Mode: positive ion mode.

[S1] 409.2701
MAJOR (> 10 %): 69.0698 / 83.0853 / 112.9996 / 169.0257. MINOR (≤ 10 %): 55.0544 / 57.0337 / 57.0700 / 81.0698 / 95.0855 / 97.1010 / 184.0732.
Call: Likely formula C20H41O6P ([M+H]+, ion C20H42O6P+). (p = 0.90). Observed at 4.7 min.
Chance of each structure for C20H41O6P [M+H]+: 0.19 CCCCCCCCCCCCCCCC1OCC(COP(=O)(O)OC)O1 (in silico); 0.81 other
Peak assignments: m/z 169.0257 C4H10O5P+; m/z 112.9996 CH6O4P+; m/z 97.1010 C7H13+; m/z 95.0855 C7H11+; m/z 83.0853 C6H11+; m/z 81.0698 C6H9+; m/z 69.0698 C5H9+; m/z 57.0700 C4H9+; m/z 57.0337 C3H5O+; m/z 55.0544 C4H7+

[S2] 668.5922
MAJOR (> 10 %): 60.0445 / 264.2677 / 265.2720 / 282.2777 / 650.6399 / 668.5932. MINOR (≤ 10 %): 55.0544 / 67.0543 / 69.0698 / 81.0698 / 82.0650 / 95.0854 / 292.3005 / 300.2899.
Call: Likely formula C42H79NO3 ([M+Na]+, ion C42H79NNaO3+). (p = 0.73). Observed at 4.7 min.
Peak assignments: m/z 668.5932 precursor; m/z 300.2899 C18H38NO2+; m/z 282.2777 C18H36NO+; m/z 264.2677 C18H34N+; m/z 95.0854 C7H11+; m/z 82.0650 C5H8N+; m/z 81.0698 C6H9+; m/z 69.0698 C5H9+; m/z 67.0543 C5H7+; m/z 60.0445 C2H6NO+; m/z 55.0544 C4H7+

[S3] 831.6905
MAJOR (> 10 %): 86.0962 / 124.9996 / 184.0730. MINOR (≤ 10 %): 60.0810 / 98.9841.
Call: Best ion formula, uncertain: C47H96N2O7P+. This ion alone may not settle the call. (p = 0.90). Observed at 4.8 min.
Peak assignments: m/z 184.0730 C5H15NO4P+; m/z 124.9996 C2H6O4P+; m/z 86.0962 C5H12N+; m/z 60.0810 C3H10N+

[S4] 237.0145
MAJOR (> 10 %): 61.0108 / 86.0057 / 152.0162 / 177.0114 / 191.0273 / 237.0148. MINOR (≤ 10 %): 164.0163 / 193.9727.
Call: [M+H]+ of C10H8N2OS2; best candidate, uncertain: 2-(4,5-dihydro-1,3-thiazol-2-yl)-1,3-benzothiazol-6-ol, Oc1ccc2nc(C3=NCCS3)sc2c1. (p = 0.51). Observed at 4.8 min.
Chance of each structure for C10H8N2OS2 [M+H]+: 0.51 2-(4,5-dihydro-1,3-thiazol-2-yl)-1,3-benzothiazol-6-ol, Oc1ccc2nc(C3=NCCS3)sc2c1; 0.04 2-(4,5-dihydro-1,3-thiazol-2-yl)-1,2-benzothiazol-3-one, O=c1c2ccccc2sn1C1=NCCS1; 0.04 2-(4,5-dihydro-1,3-thiazol-2-yl)-1,3-benzothiazol-4-ol, Oc1cccc2sc(C3=NCCS3)nc12; 0.41 other
Peak assignments: m/z 237.0148 precursor; m/z 191.0273 C9H7N2OS+ loss of CH2S; m/z 177.0114 C8H5N2OS+ loss of C2H4S; m/z 164.0163 C8H6NOS+ loss of C2H3NS; m/z 152.0162 C7H6NOS+ loss of C3H3NS; m/z 86.0057 C3H4NS+; m/z 61.0108 C2H5S+

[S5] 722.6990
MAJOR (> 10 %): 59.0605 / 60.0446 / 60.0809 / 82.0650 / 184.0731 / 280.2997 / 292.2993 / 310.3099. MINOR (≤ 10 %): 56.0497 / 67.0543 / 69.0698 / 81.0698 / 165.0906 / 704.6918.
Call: Likely formula C46H91NO4 ([M+H]+, ion C46H92NO4+). (p = 0.89). Observed at 4.8 min.
Peak assignments: m/z 704.6918 C46H90NO3+ loss of H2O; m/z 310.3099 C20H40NO+; m/z 292.2993 C20H38N+; m/z 280.2997 C19H38N+; m/z 165.0906 C10H13O2+; m/z 82.0650 C5H8N+; m/z 81.0698 C6H9+; m/z 69.0698 C5H9+; m/z 67.0543 C5H7+; m/z 60.0809 C3H10N+; m/z 60.0446 C2H6NO+; m/z 56.0497 C3H6N+

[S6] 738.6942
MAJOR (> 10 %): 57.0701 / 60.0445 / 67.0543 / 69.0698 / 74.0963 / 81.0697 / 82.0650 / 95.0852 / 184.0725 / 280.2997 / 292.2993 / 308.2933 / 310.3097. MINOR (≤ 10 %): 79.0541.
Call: A weak lead: Cer 46:1;O4, C46H91NO5, [M+H]+. (p = 0.62). Observed at 4.9 min.
Peak assignments: m/z 310.3097 C20H40NO+; m/z 308.2933 C20H38NO+; m/z 292.2993 C20H38N+; m/z 280.2997 C19H38N+; m/z 184.0725 C9H12O4+•; m/z 95.0852 C7H11+; m/z 82.0650 C5H8N+; m/z 81.0697 C6H9+; m/z 79.0541 C6H7+; m/z 74.0963 C4H12N+; m/z 69.0698 C5H9+; m/z 67.0543 C5H7+; m/z 60.0445 C2H6NO+; m/z 57.0701 C4H9+

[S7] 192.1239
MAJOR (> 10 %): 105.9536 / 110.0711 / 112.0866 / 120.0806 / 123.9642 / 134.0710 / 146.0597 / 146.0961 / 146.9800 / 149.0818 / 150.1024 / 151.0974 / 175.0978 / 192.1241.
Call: Best ion formula, uncertain: C9H14N5+. (p = 0.57). Observed at 4.9 min.
Peak assignments: m/z 192.1241 precursor; m/z 175.0978 C9H11N4+ loss of NH3; m/z 151.0974 C7H11N4+ loss of C2H3N; m/z 150.1024 C8H12N3+ loss of CH2N2; m/z 149.0818 C7H9N4+ loss of C2H5N; m/z 134.0710 C7H8N3+ loss of C2H6N2; m/z 112.0866 C5H10N3+ loss of C4H4N2; m/z 110.0711 C5H8N3+ loss of C4H6N2

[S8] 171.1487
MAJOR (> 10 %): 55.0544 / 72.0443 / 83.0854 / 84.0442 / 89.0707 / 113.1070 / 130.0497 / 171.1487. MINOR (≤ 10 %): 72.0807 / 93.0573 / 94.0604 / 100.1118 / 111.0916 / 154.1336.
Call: Likely formula C9H18N2O ([M+H]+, ion C9H19N2O+). (p = 0.80). Observed at 4.9 min.
Peak assignments: m/z 171.1487 precursor; m/z 113.1070 C6H13N2+ loss of C3H6O; m/z 111.0916 C6H11N2+ loss of C3H8O; m/z 100.1118 C6H14N+ loss of C3H5NO; m/z 89.0707 C3H9N2O+ loss of C6H10; m/z 84.0442 C4H6NO+ loss of C5H13N; m/z 83.0854 C6H11+ loss of C3H8N2O; m/z 72.0807 C4H10N+ loss of C5H9NO; m/z 72.0443 C3H6NO+ loss of C6H13N; m/z 55.0544 C4H7+

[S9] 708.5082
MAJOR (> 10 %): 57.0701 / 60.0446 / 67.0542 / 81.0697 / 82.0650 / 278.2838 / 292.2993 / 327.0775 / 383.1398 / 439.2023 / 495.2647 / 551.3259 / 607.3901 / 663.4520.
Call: Mass differences fit C2H7N to 663.4520. Low-mass fragments fit 82.0650 C5H8N+, 81.0697 C6H9+, 67.0542 C5H7+, 60.0446 C2H6NO+, 57.0701 C4H9+. Formula candidates: C46H66N3O3+ (score 0.16, explains 94%). Observed at 4.9 min.

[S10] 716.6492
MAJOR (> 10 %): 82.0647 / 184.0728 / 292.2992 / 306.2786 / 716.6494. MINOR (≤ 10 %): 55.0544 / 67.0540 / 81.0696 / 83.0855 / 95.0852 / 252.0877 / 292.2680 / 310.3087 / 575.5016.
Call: Low-mass fragments fit 95.0852 C7H11+, 83.0855 C6H11+, 82.0647 C5H8N+, 81.0696 C6H9+, 67.0540 C5H7+, 55.0544 C4H7+. Observed at 4.9 min.

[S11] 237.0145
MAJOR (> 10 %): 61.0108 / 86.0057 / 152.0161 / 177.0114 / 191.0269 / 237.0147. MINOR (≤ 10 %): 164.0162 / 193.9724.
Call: [M+H]+ of C10H8N2OS2; best candidate, uncertain: 2-(4,5-dihydro-1,3-thiazol-2-yl)-1,3-benzothiazol-6-ol, Oc1ccc2nc(C3=NCCS3)sc2c1. Likely class: Benzothiazoles. (p = 0.54). Observed at 5.0 min.
Chance of each structure for C10H8N2OS2 [M+H]+: 0.54 2-(4,5-dihydro-1,3-thiazol-2-yl)-1,3-benzothiazol-6-ol, Oc1ccc2nc(C3=NCCS3)sc2c1; 0.46 other
Peak assignments: m/z 237.0147 precursor; m/z 191.0269 C9H7N2OS+ loss of CH2S; m/z 177.0114 C8H5N2OS+ loss of C2H4S; m/z 164.0162 C8H6NOS+ loss of C2H3NS; m/z 152.0161 C7H6NOS+ loss of C3H3NS; m/z 86.0057 C3H4NS+; m/z 61.0108 C2H5S+

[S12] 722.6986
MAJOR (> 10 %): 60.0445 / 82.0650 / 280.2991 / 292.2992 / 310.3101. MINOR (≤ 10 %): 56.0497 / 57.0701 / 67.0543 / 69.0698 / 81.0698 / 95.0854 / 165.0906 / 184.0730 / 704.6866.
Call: Likely formula C46H91NO4 ([M+H]+, ion C46H92NO4+). (p = 0.89). Observed at 5.0 min.
Peak assignments: m/z 310.3101 C20H40NO+; m/z 292.2992 C20H38N+; m/z 280.2991 C19H38N+; m/z 165.0906 C10H13O2+; m/z 95.0854 C7H11+; m/z 82.0650 C5H8N+; m/z 81.0698 C6H9+; m/z 69.0698 C5H9+; m/z 67.0543 C5H7+; m/z 60.0445 C2H6NO+; m/z 57.0701 C4H9+; m/z 56.0497 C3H6N+

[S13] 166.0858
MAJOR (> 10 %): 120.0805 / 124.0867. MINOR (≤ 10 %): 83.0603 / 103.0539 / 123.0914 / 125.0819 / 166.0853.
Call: Likely Phenylalanine, NC(Cc1ccccc1)C(=O)O (C9H11NO2, [M+H]+). Likely class: Carboxylic acids and derivatives. (p = 0.89). Observed at 5.0 min.
Chance of each structure for C9H11NO2 [M+H]+: 0.89 Phenylalanine, NC(Cc1ccccc1)C(=O)O; 0.11 other
Peak assignments: m/z 166.0853 precursor; m/z 120.0805 C8H10N+ phenylalanine immonium; m/z 103.0539 C8H7+ loss of CH5NO2

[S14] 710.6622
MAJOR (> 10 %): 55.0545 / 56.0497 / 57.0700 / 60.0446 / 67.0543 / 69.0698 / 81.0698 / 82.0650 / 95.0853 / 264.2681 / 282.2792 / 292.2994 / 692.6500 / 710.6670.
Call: Best ion formula, uncertain: C44H88NO5+. (p = 0.71). Observed at 5.0 min.
Peak assignments: m/z 710.6670 precursor; m/z 292.2994 C20H38N+; m/z 282.2792 C18H36NO+; m/z 264.2681 C18H34N+; m/z 95.0853 C7H11+; m/z 82.0650 C5H8N+; m/z 81.0698 C6H9+; m/z 69.0698 C5H9+; m/z 67.0543 C5H7+; m/z 60.0446 C2H6NO+; m/z 57.0700 C4H9+; m/z 56.0497 C3H6N+; m/z 55.0545 C4H7+

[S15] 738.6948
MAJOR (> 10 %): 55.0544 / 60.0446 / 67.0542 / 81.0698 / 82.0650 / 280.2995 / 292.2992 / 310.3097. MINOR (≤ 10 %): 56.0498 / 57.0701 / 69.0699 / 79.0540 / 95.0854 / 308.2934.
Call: A weak lead: Cer 46:1;O4, C46H91NO5, [M+H]+. (p = 0.62). Observed at 5.0 min.
Peak assignments: m/z 310.3097 C20H40NO+; m/z 308.2934 C20H38NO+; m/z 292.2992 C20H38N+; m/z 280.2995 C19H38N+; m/z 95.0854 C7H11+; m/z 82.0650 C5H8N+; m/z 81.0698 C6H9+; m/z 79.0540 C6H7+; m/z 69.0699 C5H9+; m/z 67.0542 C5H7+; m/z 60.0446 C2H6NO+; m/z 57.0701 C4H9+; m/z 56.0498 C3H6N+; m/z 55.0544 C4H7+

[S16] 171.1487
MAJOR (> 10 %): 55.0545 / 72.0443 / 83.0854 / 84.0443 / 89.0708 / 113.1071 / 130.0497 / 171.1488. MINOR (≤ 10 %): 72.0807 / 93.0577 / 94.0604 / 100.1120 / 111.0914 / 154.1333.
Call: Likely formula C9H18N2O ([M+H]+, ion C9H19N2O+). (p = 0.80). Observed at 5.1 min.
Peak assignments: m/z 171.1488 precursor; m/z 113.1071 C6H13N2+ loss of C3H6O; m/z 111.0914 C6H11N2+ loss of C3H8O; m/z 100.1120 C6H14N+ loss of C3H5NO; m/z 89.0708 C3H9N2O+ loss of C6H10; m/z 84.0443 C4H6NO+ loss of C5H13N; m/z 83.0854 C6H11+ loss of C3H8N2O; m/z 72.0807 C4H10N+ loss of C5H9NO; m/z 72.0443 C3H6NO+ loss of C6H13N; m/z 55.0545 C4H7+

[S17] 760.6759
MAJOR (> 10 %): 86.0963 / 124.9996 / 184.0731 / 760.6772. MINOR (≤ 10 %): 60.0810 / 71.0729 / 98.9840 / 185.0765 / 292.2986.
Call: Low-mass fragments fit 86.0963 C5H12N+, 60.0810 C3H10N+. Observed at 5.1 min.

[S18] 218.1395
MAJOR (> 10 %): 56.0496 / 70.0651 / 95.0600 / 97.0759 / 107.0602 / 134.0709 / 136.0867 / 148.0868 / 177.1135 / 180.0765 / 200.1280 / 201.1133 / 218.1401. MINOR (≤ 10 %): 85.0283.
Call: Likely formula C11H15N5 ([M+H]+, ion C11H16N5+). A better scan would help confirm this. (p = 0.79). Observed at 5.1 min.
Peak assignments: m/z 218.1401 precursor; m/z 201.1133 C11H13N4+ loss of NH3; m/z 148.0868 C8H10N3+ loss of C3H6N2; m/z 136.0867 C7H10N3+ loss of C4H6N2; m/z 134.0709 C7H8N3+ loss of C4H8N2; m/z 107.0602 C6H7N2+; m/z 97.0759 C5H9N2+; m/z 95.0600 C5H7N2+; m/z 70.0651 C4H8N+; m/z 56.0496 C3H6N+

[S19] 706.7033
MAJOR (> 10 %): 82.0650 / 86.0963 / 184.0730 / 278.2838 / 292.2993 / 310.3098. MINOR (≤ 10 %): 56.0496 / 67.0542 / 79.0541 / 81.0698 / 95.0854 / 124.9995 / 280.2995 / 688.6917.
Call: Low-mass fragments fit 95.0854 C7H11+, 86.0963 C5H12N+, 82.0650 C5H8N+, 81.0698 C6H9+, 79.0541 C6H7+, 67.0542 C5H7+, 56.0496 C3H6N+. Observed at 5.1 min.

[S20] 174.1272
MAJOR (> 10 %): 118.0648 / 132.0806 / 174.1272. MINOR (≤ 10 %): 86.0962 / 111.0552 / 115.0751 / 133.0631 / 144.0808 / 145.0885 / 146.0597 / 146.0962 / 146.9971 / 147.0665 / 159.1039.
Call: [M+H]+ of C12H15N; best candidate, uncertain: 2,2,4-Trimethyl-1,2-dihydroquinoline, CC1=CC(C)(C)Nc2ccccc21. (p = 0.58). Observed at 5.1 min.
Chance of each structure for C12H15N [M+H]+: 0.58 2,2,4-Trimethyl-1,2-dihydroquinoline, CC1=CC(C)(C)Nc2ccccc21; 0.04 3-methyl-2-prop-1-en-2-yl-2,3-dihydro-1H-indole, C=C(C)C1Nc2ccccc2C1C; 0.38 other
Peak assignments: m/z 174.1272 precursor; m/z 159.1039 C11H13N+•; m/z 146.0962 C10H12N+ loss of C2H4; m/z 145.0885 C10H11N+•; m/z 144.0808 C10H10N+ loss of C2H6; m/z 132.0806 C9H10N+ loss of C3H6; m/z 118.0648 C8H8N+ loss of C4H8; m/z 86.0962 C5H12N+ loss of C7H4

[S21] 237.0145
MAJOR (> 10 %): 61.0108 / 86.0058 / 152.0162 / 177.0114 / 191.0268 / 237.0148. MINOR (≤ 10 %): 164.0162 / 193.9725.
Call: [M+H]+ of C10H8N2OS2; best candidate, uncertain: 2-(4,5-dihydro-1,3-thiazol-2-yl)-1,3-benzothiazol-6-ol, Oc1ccc2nc(C3=NCCS3)sc2c1. (p = 0.54). Observed at 5.1 min.
Chance of each structure for C10H8N2OS2 [M+H]+: 0.54 2-(4,5-dihydro-1,3-thiazol-2-yl)-1,3-benzothiazol-6-ol, Oc1ccc2nc(C3=NCCS3)sc2c1; 0.46 other
Peak assignments: m/z 237.0148 precursor; m/z 191.0268 C9H7N2OS+ loss of CH2S; m/z 177.0114 C8H5N2OS+ loss of C2H4S; m/z 164.0162 C8H6NOS+ loss of C2H3NS; m/z 152.0162 C7H6NOS+ loss of C3H3NS; m/z 86.0058 C3H4NS+; m/z 61.0108 C2H5S+

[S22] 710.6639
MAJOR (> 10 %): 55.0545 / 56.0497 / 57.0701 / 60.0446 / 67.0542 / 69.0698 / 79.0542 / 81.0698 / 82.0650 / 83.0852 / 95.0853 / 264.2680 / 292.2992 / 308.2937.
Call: Best ion formula, uncertain: C44H88NO5+. (p = 0.71). Observed at 5.2 min.
Peak assignments: m/z 308.2937 C20H38NO+; m/z 292.2992 C20H38N+; m/z 264.2680 C18H34N+; m/z 95.0853 C7H11+; m/z 83.0852 C6H11+; m/z 82.0650 C5H8N+; m/z 81.0698 C6H9+; m/z 79.0542 C6H7+; m/z 69.0698 C5H9+; m/z 67.0542 C5H7+; m/z 60.0446 C2H6NO+; m/z 57.0701 C4H9+; m/z 56.0497 C3H6N+; m/z 55.0545 C4H7+

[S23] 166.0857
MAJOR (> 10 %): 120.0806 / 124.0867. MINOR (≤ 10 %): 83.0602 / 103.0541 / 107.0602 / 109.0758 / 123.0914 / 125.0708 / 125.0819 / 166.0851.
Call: Likely Phenylalanine, NC(Cc1ccccc1)C(=O)O (C9H11NO2, [M+H]+). Likely class: Carboxylic acids and derivatives. (p = 0.89). Observed at 5.2 min.
Chance of each structure for C9H11NO2 [M+H]+: 0.89 Phenylalanine, NC(Cc1ccccc1)C(=O)O; 0.11 other
Peak assignments: m/z 166.0851 precursor; m/z 120.0806 C8H10N+ phenylalanine immonium; m/z 103.0541 C8H7+ loss of CH5NO2

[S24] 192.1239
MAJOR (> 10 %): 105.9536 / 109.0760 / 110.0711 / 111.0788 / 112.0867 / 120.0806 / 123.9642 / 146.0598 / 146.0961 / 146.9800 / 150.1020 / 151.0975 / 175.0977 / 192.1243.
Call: Best ion formula, uncertain: C9H14N5+. (p = 0.57). Observed at 5.2 min.
Peak assignments: m/z 192.1243 precursor; m/z 175.0977 C9H11N4+ loss of NH3; m/z 151.0975 C7H11N4+ loss of C2H3N; m/z 150.1020 C8H12N3+ loss of CH2N2; m/z 112.0867 C5H10N3+ loss of C4H4N2; m/z 110.0711 C5H8N3+ loss of C4H6N2; m/z 109.0760 C6H9N2+ loss of C3H5N3

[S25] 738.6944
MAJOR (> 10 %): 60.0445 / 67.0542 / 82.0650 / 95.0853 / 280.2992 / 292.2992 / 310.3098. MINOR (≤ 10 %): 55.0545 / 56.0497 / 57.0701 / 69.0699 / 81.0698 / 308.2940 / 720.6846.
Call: A weak lead: Cer 46:1;O4, C46H91NO5, [M+H]+. (p = 0.62). Observed at 5.2 min.
Peak assignments: m/z 720.6846 C46H90NO4+ loss of H2O; m/z 310.3098 C20H40NO+; m/z 308.2940 C20H38NO+; m/z 292.2992 C20H38N+; m/z 280.2992 C19H38N+; m/z 95.0853 C7H11+; m/z 82.0650 C5H8N+; m/z 81.0698 C6H9+; m/z 69.0699 C5H9+; m/z 67.0542 C5H7+; m/z 60.0445 C2H6NO+; m/z 57.0701 C4H9+; m/z 56.0497 C3H6N+; m/z 55.0545 C4H7+

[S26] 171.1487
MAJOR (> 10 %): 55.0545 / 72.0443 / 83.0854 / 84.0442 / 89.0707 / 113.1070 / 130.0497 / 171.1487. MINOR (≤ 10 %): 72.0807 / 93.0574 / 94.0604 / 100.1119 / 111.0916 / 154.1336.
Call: Likely formula C9H18N2O ([M+H]+, ion C9H19N2O+). (p = 0.80). Observed at 5.2 min.
Peak assignments: m/z 171.1487 precursor; m/z 113.1070 C6H13N2+ loss of C3H6O; m/z 111.0916 C6H11N2+ loss of C3H8O; m/z 100.1119 C6H14N+ loss of C3H5NO; m/z 89.0707 C3H9N2O+ loss of C6H10; m/z 84.0442 C4H6NO+ loss of C5H13N; m/z 83.0854 C6H11+ loss of C3H8N2O; m/z 72.0807 C4H10N+ loss of C5H9NO; m/z 72.0443 C3H6NO+ loss of C6H13N; m/z 55.0545 C4H7+

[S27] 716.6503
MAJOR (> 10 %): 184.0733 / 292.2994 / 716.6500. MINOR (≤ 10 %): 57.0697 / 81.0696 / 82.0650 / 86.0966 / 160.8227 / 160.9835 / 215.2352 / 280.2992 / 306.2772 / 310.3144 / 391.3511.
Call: Probably Cer 44:1;O3, C44H87NO4, as [M+Na]+. This ion alone may not settle the call. (p = 0.84). Observed at 5.3 min.
Peak assignments: m/z 716.6500 precursor; m/z 306.2772 C18H37NNaO+; m/z 292.2994 C20H38N+; m/z 280.2992 C19H38N+; m/z 86.0966 C5H12N+; m/z 82.0650 C5H8N+; m/z 81.0696 C6H9+; m/z 57.0697 C4H9+

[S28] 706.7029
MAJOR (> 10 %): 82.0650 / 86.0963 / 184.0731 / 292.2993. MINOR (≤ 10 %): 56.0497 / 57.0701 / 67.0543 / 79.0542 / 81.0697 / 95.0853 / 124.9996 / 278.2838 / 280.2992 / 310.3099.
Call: Low-mass fragments fit 95.0853 C7H11+, 86.0963 C5H12N+, 82.0650 C5H8N+, 81.0697 C6H9+, 79.0542 C6H7+, 67.0543 C5H7+, 57.0701 C4H9+, 56.0497 C3H6N+. Observed at 5.3 min.

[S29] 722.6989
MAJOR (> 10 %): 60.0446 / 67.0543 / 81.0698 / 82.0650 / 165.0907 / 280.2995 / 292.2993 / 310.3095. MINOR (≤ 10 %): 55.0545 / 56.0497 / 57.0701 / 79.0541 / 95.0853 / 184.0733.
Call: Likely formula C46H91NO4 ([M+H]+, ion C46H92NO4+). (p = 0.89). Observed at 5.3 min.
Peak assignments: m/z 310.3095 C20H40NO+; m/z 292.2993 C20H38N+; m/z 280.2995 C19H38N+; m/z 165.0907 C10H13O2+; m/z 95.0853 C7H11+; m/z 82.0650 C5H8N+; m/z 81.0698 C6H9+; m/z 79.0541 C6H7+; m/z 67.0543 C5H7+; m/z 60.0446 C2H6NO+; m/z 57.0701 C4H9+; m/z 56.0497 C3H6N+; m/z 55.0545 C4H7+

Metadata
Source: Mus musculus
Acquired on: Q Exactive
Preparation in this study: Aqueous-organic mixed extraction of stomach tissue; reverse phase C8 LC, Q Exactive Plus, positive ESI, data-dependent MS2.
Study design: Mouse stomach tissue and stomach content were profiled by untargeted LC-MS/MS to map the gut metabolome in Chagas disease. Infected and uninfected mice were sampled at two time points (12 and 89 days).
Stomach position: right
Time: 89 days
Health: uninfected
Method: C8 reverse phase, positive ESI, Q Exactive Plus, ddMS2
Material: stomach tissue
Study: Mice GIMap Stomach Positive
